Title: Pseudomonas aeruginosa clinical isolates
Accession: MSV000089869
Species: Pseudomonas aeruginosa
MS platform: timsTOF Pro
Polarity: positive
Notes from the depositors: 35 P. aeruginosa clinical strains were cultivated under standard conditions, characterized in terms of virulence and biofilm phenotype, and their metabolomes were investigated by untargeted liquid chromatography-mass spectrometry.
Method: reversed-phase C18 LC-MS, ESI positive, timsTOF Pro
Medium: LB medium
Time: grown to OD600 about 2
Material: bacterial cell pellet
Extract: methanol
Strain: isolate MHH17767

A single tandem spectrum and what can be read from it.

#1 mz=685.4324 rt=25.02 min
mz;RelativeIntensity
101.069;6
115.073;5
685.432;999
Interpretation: Composition C42H63NaO4P+; not identified further. This ion alone may not settle the call.
